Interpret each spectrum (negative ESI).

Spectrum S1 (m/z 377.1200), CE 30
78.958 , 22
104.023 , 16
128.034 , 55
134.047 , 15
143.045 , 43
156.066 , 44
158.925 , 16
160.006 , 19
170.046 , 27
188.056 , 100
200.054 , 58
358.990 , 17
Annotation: Ion formula C14H21N2O10-; adduct and structure open. Class: Carboxylic acids and derivatives. tR 2.1 min.
Peaks: 200.054: C8H10NO5-; 156.066: C7H10NO3-; 143.045: C5H7N2O3-; 134.047: C7H6N2O-•; 128.034: C5H6NO3-

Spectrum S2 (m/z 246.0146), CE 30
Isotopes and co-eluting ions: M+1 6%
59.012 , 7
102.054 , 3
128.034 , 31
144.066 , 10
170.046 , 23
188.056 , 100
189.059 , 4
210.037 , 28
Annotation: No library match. No confident formula. Precursor loses HCl to 210.037. tR 2.1 min.

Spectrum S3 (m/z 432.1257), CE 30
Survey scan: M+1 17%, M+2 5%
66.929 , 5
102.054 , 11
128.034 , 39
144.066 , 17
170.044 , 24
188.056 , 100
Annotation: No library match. No confident formula. tR 2.1 min.

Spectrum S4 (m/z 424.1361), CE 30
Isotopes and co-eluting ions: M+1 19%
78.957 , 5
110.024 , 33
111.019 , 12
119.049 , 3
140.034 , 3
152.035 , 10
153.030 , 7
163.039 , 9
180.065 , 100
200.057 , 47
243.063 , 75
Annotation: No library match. No confident formula. tR 2.1 min.

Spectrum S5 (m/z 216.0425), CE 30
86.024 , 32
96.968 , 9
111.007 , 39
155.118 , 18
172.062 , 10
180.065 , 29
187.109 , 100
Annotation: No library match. No confident formula. Precursor loses HCl to 180.065. tR 2.1 min.

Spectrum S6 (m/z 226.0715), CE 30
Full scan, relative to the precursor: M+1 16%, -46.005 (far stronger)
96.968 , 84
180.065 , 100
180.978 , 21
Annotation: Ion formula probably C10H12NO5-. A better scan would help confirm this. tR 2.1 min.

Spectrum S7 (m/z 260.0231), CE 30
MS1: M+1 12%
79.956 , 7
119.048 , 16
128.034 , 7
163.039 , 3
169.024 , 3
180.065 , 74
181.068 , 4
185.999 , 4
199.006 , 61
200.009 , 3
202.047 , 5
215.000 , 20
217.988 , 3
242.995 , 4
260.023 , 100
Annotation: Ion formula probably C9H10NO6S-. This spectrum alone may not be enough to confirm it. tR 2.1 min.
Peaks: 260.023: C9H10NO6S- precursor; 242.995: C9H7O6S- (NH3 lost); 215.000: C8H7O5S- (CH3NO lost); 180.065: C9H10NO3- (SO3 lost); 128.034: C5H6NO3-; 119.048: C8H7O-

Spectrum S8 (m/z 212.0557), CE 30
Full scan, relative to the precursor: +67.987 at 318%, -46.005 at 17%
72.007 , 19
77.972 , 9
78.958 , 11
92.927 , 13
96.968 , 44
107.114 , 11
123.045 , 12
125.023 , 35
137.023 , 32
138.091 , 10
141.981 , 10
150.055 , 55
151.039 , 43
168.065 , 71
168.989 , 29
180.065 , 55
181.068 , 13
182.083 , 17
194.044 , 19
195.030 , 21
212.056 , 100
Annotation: Ion formula probably C9H10NO5-. Class: Carboxylic acids and derivatives. tR 2.2 min.
Peaks: 212.056: C9H10NO5- precursor; 194.044: C9H8NO4- (H2O lost); 168.065: C8H10NO3- (CO2 lost); 151.039: C8H7O3- (CH3NO2 lost); 150.055: C8H8NO2- (CH2O3 lost); 137.023: C7H5O3- (C2H5NO2 lost); 125.023: C6H5O3- (C3H5NO2 lost); 123.045: C7H7O2- (C2H3NO3 lost)

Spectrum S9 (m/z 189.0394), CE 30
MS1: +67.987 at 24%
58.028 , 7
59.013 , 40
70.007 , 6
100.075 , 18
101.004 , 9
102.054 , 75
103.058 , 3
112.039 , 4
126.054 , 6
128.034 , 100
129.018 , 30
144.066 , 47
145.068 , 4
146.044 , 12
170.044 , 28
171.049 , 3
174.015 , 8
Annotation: Ion formula probably C7H9O6-. Much of the strong signal is not assigned to this ion. tR 2.2 min.

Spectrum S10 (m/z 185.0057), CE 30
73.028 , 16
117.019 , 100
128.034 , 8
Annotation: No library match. No confident formula. tR 2.2 min.

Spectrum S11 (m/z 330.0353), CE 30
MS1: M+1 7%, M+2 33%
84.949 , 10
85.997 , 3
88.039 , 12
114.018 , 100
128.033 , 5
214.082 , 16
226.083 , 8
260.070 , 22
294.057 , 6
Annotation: [M+Cl]- of C9H17N3O4S2; a weak lead is Cys-Cys-Ala, CC(NC(=O)C(CS)NC(=O)C(N)CS)C(=O)O or something close to it. This ion alone may not settle the call. tR 2.2 min.
Peaks: 294.057: C9H16N3O4S2- (HCl lost); 226.083: C8H17ClNO4-; 214.082: C8H12N3O4-; 114.018: C4H4NO3-; 88.039: C3H6NO2-

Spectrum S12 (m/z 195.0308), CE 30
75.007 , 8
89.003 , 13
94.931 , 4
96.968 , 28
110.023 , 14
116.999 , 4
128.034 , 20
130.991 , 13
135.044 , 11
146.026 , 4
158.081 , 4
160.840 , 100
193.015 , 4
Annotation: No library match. No confident formula. tR 2.2 min.

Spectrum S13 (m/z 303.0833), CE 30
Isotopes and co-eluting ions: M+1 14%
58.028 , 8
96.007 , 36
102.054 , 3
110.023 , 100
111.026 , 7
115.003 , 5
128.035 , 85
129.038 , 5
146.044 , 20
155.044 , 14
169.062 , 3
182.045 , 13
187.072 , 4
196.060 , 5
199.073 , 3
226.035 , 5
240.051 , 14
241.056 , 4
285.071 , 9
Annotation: [M-H]- of C11H16N2O8; probably spaglumic acid, CC(=O)NC(CC(=O)O)C(=O)NC(CCC(=O)O)C(=O)O or a near isomer. Class: Carboxylic acids and derivatives. tR 2.2 min.
Peaks: 285.071: C11H13N2O7- (H2O lost); 226.035: C9H8NO6- (C2H7NO2 lost); 196.060: C9H10NO4-; 155.044: C6H7N2O3-; 146.044: C5H8NO4-; 128.035: C5H6NO3-; 115.003: C4H3O4-; 110.023: C5H4NO2-; 96.007: C4H2NO2-; 58.028: C2H4NO-
Candidates for C11H16N2O8 [M-H]-, with the chance of each: spaglumic acid, CC(=O)NC(CC(=O)O)C(=O)NC(CCC(=O)O)C(=O)O: 0.72; CC(=O)NC(CC(=O)NC(CCC(=O)O)C(=O)O)C(=O)O: 0.15; other: 0.13

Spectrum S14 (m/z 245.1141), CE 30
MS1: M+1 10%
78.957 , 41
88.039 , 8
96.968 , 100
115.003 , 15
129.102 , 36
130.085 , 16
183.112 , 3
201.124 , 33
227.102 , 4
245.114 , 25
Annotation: Ion formula C10H17N2O5-; adduct and structure open. A better scan would help confirm this. Much of the strong signal is not assigned to this ion. tR 2.2 min.

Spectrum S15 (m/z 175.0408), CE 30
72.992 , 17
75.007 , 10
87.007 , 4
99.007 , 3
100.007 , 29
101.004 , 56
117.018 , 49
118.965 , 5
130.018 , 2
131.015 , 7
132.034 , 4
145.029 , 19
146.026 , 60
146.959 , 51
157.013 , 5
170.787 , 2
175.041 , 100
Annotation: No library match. No confident formula. Precursor loses CH2O to 145.029, C2H5NO2 to 100.007. tR 2.3 min.

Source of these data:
Organism: Homo sapiens
Mass spectrometer: Agilent 6545 QTOF
Study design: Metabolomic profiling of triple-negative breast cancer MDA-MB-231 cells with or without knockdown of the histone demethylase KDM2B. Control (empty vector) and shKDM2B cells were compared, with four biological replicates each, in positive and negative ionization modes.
Preparation in this study: Cells washed with PBS, extracted with ice-cold 80% methanol by freeze-thaw cycles, lyophilized; reversed-phase C18 LC with Agilent 6545 QTOF, m/z 100-1200, DDA MS/MS.
Strain: MDA-MB-231
Material: breast cancer cells
Extract: 80% methanol
Genotype: KDM2B knockdown (shKDM2B)
Project: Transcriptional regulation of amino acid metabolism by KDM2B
